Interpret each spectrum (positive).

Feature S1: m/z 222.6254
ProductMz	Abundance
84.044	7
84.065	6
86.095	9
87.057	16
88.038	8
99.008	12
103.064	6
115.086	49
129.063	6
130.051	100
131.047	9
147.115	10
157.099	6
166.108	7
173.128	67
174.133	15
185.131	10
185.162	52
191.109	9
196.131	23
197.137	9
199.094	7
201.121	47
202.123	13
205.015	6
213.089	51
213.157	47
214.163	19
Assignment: Formula: undetermined. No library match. Observed at 89 s.

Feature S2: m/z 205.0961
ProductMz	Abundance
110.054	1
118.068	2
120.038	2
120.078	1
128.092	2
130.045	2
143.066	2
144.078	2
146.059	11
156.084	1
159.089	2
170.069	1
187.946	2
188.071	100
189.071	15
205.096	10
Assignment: Neutral losses: NH3 to 188.071. [M+H]+ of C11H12N2O2, probably Tryptophan, NC(Cc1c[nH]c2ccccc12)C(=O)O. A better scan would help confirm this. Observed at 89 s.
Possible structures for C11H12N2O2 [M+H]+ (probability): Tryptophan, NC(Cc1c[nH]c2ccccc12)C(=O)O (71%); not listed (29%)

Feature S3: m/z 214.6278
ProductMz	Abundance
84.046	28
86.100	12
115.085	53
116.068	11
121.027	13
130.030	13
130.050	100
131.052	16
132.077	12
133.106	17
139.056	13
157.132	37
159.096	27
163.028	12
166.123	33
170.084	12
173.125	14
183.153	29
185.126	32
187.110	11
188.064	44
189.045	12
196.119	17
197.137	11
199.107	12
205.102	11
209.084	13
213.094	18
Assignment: Formula: undetermined. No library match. Observed at 89 s.

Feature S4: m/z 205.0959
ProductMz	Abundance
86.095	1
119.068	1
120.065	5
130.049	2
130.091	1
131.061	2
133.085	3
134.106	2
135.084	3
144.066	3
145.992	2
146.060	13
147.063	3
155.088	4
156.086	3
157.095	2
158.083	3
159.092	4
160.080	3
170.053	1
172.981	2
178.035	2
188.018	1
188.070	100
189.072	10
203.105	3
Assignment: Neutral losses: NH3 to 188.070. [M+H]+ of C11H12N2O2, probably Tryptophan, NC(Cc1c[nH]c2ccccc12)C(=O)O. A better scan would help confirm this. Observed at 90 s.
Possible structures for C11H12N2O2 [M+H]+ (probability): Tryptophan, NC(Cc1c[nH]c2ccccc12)C(=O)O (79%); not listed (21%)

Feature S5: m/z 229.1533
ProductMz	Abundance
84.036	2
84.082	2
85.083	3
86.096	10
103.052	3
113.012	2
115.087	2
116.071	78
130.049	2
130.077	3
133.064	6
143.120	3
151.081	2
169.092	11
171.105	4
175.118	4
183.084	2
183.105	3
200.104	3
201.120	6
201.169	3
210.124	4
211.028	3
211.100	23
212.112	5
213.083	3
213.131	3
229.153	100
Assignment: C11H21N2O3+; most likely C11H20N2O3 as [M+H]+. No structure assigned. Likely class: Carboxylic acids and derivatives. Observed at 92 s.

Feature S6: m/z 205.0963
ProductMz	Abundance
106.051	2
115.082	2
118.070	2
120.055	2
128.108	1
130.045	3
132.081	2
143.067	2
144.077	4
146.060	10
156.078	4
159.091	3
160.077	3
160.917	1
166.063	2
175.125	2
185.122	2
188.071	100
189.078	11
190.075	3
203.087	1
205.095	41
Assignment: Neutral losses: NH3 to 188.071. [M+H]+ of C11H12N2O2, probably Tryptophan, NC(Cc1c[nH]c2ccccc12)C(=O)O. Likely class: Indoles and derivatives. Observed at 92 s.
Possible structures for C11H12N2O2 [M+H]+ (probability): Tryptophan, NC(Cc1c[nH]c2ccccc12)C(=O)O (81%); not listed (19%)

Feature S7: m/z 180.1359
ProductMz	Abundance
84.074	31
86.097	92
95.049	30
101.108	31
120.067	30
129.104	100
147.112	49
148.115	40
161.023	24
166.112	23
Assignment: Tentative composition C11H18NO+. A better scan would help confirm this. Some main peaks are unassigned, so the spectrum may be mixed. Observed at 92 s.

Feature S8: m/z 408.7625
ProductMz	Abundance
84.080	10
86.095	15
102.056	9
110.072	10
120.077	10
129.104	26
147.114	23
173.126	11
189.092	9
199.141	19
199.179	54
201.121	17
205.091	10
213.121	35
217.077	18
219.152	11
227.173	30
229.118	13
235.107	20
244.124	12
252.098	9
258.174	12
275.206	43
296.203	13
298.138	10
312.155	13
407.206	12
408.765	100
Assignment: Small ions: 129.104 C6H13N2O+, 86.095 C5H12N+, 84.080 C5H10N+. Often a marker: 86.095 (leucine or isoleucine immonium), 84.080 (lysine or pipecolate immonium); isomers are possible. Formula: undetermined. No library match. Observed at 93 s.

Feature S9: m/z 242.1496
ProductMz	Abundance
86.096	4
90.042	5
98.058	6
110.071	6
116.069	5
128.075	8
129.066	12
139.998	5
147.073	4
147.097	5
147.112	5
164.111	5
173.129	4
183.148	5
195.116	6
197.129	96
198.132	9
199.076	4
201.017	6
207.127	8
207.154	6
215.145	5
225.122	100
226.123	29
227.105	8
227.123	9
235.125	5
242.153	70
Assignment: Neutral losses: NH3 to 225.122, CH3NO to 197.129. Small ions: 116.069 C5H10NO2+. Candidate ion formulas, none certain: C11H20N3O3+ (44% of fragment height). If right, neutral C11H19N3O3, [M+H]+. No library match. Observed at 93 s.

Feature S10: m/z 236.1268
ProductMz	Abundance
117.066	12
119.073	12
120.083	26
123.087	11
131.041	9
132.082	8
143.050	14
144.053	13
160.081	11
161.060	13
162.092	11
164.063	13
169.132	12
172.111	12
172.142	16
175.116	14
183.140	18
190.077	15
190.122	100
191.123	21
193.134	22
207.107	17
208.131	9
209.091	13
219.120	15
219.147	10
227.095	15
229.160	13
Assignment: Neutral losses: CH2O2 to 190.122, CH2O2 + H2O to 172.111. C13H18NO3+; most likely C13H17NO3 as [M+H]+. No structure assigned. Observed at 94 s.

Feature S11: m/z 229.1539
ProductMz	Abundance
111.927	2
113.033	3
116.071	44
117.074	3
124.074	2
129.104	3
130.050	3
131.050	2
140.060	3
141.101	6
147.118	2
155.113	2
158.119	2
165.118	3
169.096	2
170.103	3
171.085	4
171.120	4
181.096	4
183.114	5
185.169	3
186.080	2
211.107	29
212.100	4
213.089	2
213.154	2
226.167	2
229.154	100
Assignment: Neutral losses: C2H6O to 183.114. C11H21N2O3+; most likely C11H20N2O3 as [M+H]+. No structure assigned. Likely class: Carboxylic acids and derivatives. A better scan would help confirm this. Observed at 94 s.

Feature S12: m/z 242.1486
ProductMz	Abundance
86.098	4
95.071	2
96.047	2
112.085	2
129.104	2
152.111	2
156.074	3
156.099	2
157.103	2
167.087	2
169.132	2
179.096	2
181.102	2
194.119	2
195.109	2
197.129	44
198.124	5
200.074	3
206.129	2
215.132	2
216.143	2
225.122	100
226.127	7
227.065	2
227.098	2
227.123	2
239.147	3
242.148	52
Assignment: Neutral losses: NH3 to 225.122, CH3NO to 197.129. [M+H]+ of C11H19N3O3; a weak lead is CC(C)CC1NC(=O)C(CCC(N)=O)NC1=O or something close to it. Likely class: Carboxylic acids and derivatives. Observed at 95 s.
Possible structures for C11H19N3O3 [M+H]+ (probability): CC(C)CC1NC(=O)C(CCC(N)=O)NC1=O (70%); not listed (30%)

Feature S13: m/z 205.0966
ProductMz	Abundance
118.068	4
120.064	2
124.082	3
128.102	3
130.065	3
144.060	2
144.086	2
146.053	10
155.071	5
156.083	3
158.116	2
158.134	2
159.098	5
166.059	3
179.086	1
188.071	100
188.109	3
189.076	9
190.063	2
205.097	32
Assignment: Neutral losses: NH3 to 188.071. C11H13N2O2+; most likely C11H12N2O2 as [M+H]+. No structure assigned. A better scan would help confirm this. Observed at 95 s.

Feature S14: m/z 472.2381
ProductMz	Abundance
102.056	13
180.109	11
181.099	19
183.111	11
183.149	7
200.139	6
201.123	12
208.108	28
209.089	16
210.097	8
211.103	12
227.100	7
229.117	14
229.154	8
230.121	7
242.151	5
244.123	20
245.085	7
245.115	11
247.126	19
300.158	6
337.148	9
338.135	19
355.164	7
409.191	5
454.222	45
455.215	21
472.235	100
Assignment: Neutral losses: NH3 to 455.215. C20H34N5O8+; most likely C20H33N5O8 as [M+H]+. No structure assigned. Observed at 96 s.

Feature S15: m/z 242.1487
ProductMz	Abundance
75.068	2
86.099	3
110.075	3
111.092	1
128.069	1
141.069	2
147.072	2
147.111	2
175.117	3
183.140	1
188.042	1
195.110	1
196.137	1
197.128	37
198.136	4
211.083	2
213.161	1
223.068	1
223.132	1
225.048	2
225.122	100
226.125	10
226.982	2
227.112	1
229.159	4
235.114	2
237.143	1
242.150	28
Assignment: Neutral losses: NH3 to 225.122, CH3NO to 197.128. Likely CC(C)CC1NC(=O)C(CCC(N)=O)NC1=O or a close isomer (C11H19N3O3, [M+H]+). Observed at 97 s.
Possible structures for C11H19N3O3 [M+H]+ (probability): CC(C)CC1NC(=O)C(CCC(N)=O)NC1=O (71%); not listed (29%)

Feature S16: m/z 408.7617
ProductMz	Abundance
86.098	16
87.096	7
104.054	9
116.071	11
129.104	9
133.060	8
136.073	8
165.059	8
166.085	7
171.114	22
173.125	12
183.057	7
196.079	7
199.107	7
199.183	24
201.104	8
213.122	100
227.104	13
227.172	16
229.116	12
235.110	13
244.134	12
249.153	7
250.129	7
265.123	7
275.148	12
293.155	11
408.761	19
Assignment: Small ions: 116.071 C5H10NO2+, 86.098 C5H12N+. Often a marker: 86.098 (leucine or isoleucine immonium); isomers are possible. Formula: undetermined. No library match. Observed at 98 s.

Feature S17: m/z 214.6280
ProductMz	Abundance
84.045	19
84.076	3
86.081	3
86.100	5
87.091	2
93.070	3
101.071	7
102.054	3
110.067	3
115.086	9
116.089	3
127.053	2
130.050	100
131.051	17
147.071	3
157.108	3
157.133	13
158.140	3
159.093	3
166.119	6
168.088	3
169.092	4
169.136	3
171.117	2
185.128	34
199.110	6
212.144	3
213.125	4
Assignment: Formula: undetermined. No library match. Observed at 99 s.

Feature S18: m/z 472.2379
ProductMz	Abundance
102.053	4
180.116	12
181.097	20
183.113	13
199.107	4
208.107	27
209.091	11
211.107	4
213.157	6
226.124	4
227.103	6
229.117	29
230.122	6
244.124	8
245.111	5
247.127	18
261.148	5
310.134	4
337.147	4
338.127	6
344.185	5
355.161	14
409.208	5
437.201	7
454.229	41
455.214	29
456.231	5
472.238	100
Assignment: Neutral losses: NH3 to 455.214, H2O to 454.229, H2O + NH3 to 437.201. C20H34N5O8+; most likely C20H33N5O8 as [M+H]+. No structure assigned. A better scan would help confirm this. Observed at 99 s.

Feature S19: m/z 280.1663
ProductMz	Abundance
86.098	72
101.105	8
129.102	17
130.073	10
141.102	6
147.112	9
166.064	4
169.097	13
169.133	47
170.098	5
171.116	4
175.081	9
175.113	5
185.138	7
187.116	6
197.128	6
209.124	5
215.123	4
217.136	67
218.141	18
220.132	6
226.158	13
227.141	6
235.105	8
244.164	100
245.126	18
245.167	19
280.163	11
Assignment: Small ions: 101.105 C5H13N2+, 86.098 C5H12N+. Often a marker: 86.098 (leucine or isoleucine immonium); isomers are possible. Formula: undetermined. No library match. Observed at 99 s.

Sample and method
Organism or sample type: Staphylococcus caprae
Acquired on: maXis
Preparation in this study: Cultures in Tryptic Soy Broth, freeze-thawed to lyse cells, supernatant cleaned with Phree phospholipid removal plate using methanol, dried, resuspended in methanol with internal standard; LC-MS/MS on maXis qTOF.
Extract: methanol
Material: bacterial culture supernatant extract
Medium: Tryptic Soy Broth
Setting: healthy human skin isolate
Dataset: Staphylococcus healthy skin isolates
Accession: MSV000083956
